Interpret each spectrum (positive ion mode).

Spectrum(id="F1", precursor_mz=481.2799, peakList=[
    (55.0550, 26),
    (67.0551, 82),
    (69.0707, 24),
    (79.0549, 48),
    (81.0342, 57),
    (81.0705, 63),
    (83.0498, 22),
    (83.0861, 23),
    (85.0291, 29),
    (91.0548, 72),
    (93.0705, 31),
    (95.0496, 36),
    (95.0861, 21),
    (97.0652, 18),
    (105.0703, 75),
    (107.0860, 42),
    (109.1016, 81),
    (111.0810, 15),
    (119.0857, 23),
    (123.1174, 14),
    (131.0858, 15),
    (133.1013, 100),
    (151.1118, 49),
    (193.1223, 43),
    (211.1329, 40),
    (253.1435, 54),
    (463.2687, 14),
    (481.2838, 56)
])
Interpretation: By mass alone: 133.1013 C10H13+, 109.1016 C8H13+, 105.0703 C8H9+. No confident formula. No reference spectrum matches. Energy setting: 27.5.

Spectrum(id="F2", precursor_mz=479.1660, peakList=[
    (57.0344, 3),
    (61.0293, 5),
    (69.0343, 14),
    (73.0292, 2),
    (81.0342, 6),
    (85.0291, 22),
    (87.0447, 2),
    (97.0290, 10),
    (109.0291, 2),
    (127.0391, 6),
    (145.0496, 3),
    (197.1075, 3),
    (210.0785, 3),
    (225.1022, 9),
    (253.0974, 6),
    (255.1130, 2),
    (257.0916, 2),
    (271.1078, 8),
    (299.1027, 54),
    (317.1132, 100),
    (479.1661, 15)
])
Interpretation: Neutral losses: C6H10O5 to 317.1132, C6H12O6 to 299.1027. Main product ions: 317.1132 C16H17N2O5+, 299.1027 C16H15N2O4+, 85.0291 C4H5O2+, 69.0343 C4H5O+. C22H27N2O10+; most likely C22H26N2O10 as [M+H]+. No structure assigned. Energy setting: 27.5.

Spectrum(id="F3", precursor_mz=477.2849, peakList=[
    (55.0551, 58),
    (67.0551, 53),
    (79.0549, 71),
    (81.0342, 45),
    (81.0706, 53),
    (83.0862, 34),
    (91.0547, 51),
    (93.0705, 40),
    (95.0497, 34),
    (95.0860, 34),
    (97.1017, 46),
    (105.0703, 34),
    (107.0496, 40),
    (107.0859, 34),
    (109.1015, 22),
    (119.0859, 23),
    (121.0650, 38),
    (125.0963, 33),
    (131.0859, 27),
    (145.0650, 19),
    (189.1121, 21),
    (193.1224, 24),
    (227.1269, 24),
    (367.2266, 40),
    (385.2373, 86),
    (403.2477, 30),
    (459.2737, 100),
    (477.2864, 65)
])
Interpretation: Fragment formulas: 385.2373 C24H33O4+, 91.0547 C7H7+, 81.0706 C6H9+, 79.0549 C6H7+, 67.0551 C5H7+, 55.0551 C4H7+. The ion is C27H41O7+. Energy setting: 27.5.

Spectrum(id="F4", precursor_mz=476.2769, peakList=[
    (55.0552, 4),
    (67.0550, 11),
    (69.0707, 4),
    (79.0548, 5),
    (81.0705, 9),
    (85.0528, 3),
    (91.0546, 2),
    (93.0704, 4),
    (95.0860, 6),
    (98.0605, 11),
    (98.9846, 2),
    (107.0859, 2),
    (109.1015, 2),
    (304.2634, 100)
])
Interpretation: [M+H]+ of C23H42NO7P; probably GP-NAE 18:3, CCC=CCC=CCC=CCCCCCCCC(=O)NCCOP(=O)(O)OCC(O)CO or a near isomer. Class: Glycerophospholipids. Energy setting: 27.5.
Candidates for C23H42NO7P [M+H]+, with the chance of each: GP-NAE 18:3, CCC=CCC=CCC=CCCCCCCCC(=O)NCCOP(=O)(O)OCC(O)CO, p=71%; none of these, p=29%

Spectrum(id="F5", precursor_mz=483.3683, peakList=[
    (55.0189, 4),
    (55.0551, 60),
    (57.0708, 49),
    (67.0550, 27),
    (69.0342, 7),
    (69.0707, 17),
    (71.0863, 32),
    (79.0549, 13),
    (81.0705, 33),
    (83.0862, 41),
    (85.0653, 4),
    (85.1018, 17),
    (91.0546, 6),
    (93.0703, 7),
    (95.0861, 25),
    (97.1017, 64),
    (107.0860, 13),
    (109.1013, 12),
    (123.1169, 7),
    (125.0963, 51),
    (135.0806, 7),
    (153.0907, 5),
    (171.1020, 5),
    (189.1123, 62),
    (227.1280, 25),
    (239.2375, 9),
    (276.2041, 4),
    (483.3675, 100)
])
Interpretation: By mass alone: 125.0963 C8H13O+, 97.1017 C7H13+, 83.0862 C6H11+. No confident formula. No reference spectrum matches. Energy setting: 27.5.

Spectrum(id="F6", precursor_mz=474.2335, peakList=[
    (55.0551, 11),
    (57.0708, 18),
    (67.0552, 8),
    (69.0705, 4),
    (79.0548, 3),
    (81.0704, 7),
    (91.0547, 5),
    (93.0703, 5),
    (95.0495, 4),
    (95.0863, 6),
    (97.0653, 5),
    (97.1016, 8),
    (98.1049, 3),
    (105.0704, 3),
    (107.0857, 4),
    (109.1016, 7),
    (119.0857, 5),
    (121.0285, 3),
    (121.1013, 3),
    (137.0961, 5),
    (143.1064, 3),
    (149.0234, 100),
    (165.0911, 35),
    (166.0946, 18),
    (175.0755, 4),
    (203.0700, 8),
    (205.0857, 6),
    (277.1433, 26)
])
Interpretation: Peaks explained: 277.1433 C16H21O4+, 165.0911 C10H13O2+, 149.0234 C8H5O3+, 57.0708 C4H9+. C22H36NO10+; most likely C22H32O10 as [M+NH4]+. No structure assigned. Energy setting: 27.5.

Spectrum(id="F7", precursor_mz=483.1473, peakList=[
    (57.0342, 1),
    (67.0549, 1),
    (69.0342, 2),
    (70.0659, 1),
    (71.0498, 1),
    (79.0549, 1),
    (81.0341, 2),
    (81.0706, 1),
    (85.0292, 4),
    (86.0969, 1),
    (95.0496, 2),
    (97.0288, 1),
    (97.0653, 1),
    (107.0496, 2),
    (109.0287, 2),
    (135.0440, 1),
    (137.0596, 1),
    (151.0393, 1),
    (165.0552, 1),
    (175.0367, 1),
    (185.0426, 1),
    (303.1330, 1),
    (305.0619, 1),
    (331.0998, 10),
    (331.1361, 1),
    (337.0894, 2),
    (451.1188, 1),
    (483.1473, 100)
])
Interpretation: Neutral losses: C6H10O4 to 337.0894. By mass alone: 109.0287 C6H5O2+, 95.0496 C6H7O+, 81.0341 C5H5O+. No confident formula. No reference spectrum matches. Energy setting: 27.5.

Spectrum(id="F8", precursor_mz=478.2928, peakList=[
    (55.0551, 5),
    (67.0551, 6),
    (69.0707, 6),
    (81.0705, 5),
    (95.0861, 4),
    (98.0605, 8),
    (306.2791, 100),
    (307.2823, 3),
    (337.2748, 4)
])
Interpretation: Main product ions: 306.2791 C20H36NO+, 98.0605 C5H8NO+, 67.0551 C5H7+. [M+H]+ of C23H44NO7P; probably GP-NAE 18:2, CCCCCC=CCC=CCCCCCCCC(=O)NCCOP(=O)(O)OCC(O)CO or a near isomer. Class: Glycerophospholipids. Energy setting: 27.5.
Candidates for C23H44NO7P [M+H]+, with the chance of each: GP-NAE 18:2, CCCCCC=CCC=CCCCCCCCC(=O)NCCOP(=O)(O)OCC(O)CO, p=74%; none of these, p=26%

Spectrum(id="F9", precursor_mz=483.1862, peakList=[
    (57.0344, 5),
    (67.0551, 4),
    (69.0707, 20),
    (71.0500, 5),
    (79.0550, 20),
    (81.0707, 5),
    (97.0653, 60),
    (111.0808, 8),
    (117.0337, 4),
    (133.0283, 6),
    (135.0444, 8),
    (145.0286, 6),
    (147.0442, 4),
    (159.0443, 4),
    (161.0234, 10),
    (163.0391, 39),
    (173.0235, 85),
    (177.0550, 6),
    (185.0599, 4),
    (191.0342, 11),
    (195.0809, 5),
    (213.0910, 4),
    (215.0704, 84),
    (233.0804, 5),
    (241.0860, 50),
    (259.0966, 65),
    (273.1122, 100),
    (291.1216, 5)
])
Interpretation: Assigned ions: 273.1122 C16H17O4+, 259.0966 C15H15O4+, 241.0860 C15H13O3+, 215.0704 C13H11O3+, 163.0391 C9H7O3+, 97.0653 C6H9O+. C23H31O11+; most likely C23H30O11 as [M+H]+. No structure assigned. Energy setting: 27.5.

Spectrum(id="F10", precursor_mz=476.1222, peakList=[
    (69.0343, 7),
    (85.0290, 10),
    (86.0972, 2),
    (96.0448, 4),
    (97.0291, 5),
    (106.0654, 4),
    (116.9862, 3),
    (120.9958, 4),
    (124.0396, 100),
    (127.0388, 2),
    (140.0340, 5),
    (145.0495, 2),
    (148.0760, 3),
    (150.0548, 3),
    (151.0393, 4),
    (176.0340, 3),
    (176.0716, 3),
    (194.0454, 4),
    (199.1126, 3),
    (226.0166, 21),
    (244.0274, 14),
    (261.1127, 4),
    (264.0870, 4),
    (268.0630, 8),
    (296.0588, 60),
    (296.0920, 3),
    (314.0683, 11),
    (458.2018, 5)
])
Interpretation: Neutral losses: C6H12O6 to 296.0588. By mass alone: 124.0396 C6H6NO2+, 97.0291 C5H5O2+, 85.0290 C4H5O2+. No confident formula. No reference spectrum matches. Energy setting: 27.5.

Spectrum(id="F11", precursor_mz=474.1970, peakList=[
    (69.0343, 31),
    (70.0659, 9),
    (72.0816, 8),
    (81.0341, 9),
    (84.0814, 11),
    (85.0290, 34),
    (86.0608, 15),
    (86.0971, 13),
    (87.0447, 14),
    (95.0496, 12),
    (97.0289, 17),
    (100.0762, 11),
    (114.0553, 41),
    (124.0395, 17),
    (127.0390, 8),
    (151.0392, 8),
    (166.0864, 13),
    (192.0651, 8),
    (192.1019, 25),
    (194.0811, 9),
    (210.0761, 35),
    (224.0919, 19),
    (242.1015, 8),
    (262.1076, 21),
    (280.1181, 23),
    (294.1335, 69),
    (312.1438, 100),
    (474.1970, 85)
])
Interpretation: Neutral losses: C6H12O6 to 294.1335. Peaks explained: 294.1335 C15H20NO5+, 210.0761 C10H12NO4+, 192.1019 C11H14NO2+, 114.0553 C5H8NO2+, 85.0290 C4H5O2+, 69.0343 C4H5O+. C21H32NO11+; most likely C21H31NO11 as [M+H]+. No structure assigned. Class: Prenol lipids. Energy setting: 27.5.
Candidates for C21H31NO11 [M+H]+, with the chance of each: C=CC1C(OC2OC(CO)C(O)C(O)C2O)OC=C(C(=O)OC)C1CC1NCCC1C(=O)O (in silico), p=23%; none of these, p=77%

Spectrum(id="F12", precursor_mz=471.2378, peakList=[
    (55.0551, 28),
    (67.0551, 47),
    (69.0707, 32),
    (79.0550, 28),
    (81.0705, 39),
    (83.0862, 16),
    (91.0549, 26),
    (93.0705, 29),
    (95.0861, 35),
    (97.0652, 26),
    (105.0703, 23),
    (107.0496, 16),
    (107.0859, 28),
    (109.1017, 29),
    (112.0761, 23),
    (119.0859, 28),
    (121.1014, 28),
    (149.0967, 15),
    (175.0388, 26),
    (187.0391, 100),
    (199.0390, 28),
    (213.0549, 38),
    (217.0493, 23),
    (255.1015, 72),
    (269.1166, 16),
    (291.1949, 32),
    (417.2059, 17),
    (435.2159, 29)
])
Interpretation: Fragment formulas: 255.1015 C16H15O3+, 213.0549 C13H9O3+, 187.0391 C11H7O3+, 95.0861 C7H11+, 81.0705 C6H9+, 67.0551 C5H7+. Best ion formula, uncertain: C27H35O7+. Energy setting: 27.5.

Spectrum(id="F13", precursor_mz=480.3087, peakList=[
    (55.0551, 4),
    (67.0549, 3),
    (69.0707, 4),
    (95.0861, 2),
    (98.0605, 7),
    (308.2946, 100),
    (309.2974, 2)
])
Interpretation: Fragment formulas: 308.2946 C20H38NO+, 98.0605 C5H8NO+, 69.0707 C5H9+, 55.0551 C4H7+. Tentatively GP-NAE 18:1, CCCCCCCCC=CCCCCCCCC(=O)NCCOP(=O)(O)OCC(O)CO or a related isomer (C23H46NO7P, [M+H]+). Class: Glycerophospholipids. Energy setting: 27.5.
Candidates for C23H46NO7P [M+H]+, with the chance of each: GP-NAE 18:1, CCCCCCCCC=CCCCCCCCC(=O)NCCOP(=O)(O)OCC(O)CO, p=60%; CCCCCCCCC=CCCCCCCCC(=O)C(CN)OP(=O)(O)OCC(O)CO, p=4%; none of these, p=36%

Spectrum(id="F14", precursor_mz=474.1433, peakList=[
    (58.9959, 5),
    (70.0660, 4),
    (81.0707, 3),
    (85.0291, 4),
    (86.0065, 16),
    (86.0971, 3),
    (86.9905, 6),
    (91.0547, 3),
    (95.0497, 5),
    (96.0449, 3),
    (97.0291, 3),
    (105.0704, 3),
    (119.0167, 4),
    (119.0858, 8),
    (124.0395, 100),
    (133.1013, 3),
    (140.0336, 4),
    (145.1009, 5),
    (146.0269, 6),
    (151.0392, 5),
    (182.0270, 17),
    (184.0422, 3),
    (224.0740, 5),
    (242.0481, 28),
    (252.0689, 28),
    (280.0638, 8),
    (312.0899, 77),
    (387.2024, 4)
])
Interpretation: By mass alone: 124.0395 C6H6NO2+, 119.0858 C9H11+. Formula candidates: C20H28NO10S+ (85% of fragment height). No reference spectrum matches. Energy setting: 27.5.

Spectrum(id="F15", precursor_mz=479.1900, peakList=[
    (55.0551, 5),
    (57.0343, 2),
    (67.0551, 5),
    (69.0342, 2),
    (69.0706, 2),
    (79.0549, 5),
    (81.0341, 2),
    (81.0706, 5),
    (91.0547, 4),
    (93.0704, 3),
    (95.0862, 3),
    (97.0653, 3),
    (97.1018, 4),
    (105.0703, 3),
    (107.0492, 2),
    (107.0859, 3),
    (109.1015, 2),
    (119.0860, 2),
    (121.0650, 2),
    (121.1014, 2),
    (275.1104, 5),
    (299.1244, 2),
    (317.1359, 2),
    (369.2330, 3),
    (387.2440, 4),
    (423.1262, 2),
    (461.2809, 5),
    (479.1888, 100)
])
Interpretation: Fragment formulas: 81.0706 C6H9+, 55.0551 C4H7+. C22H32NaO10+; most likely C22H32O10 as [M+Na]+. No structure assigned. Energy setting: 27.5.

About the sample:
Organism listed for the study: Hydrangea macrophylla
Acquired on: Q Exactive
Study: Reference metabolome of Hydrangea macrophylla, several tissues, redundant spectra removed
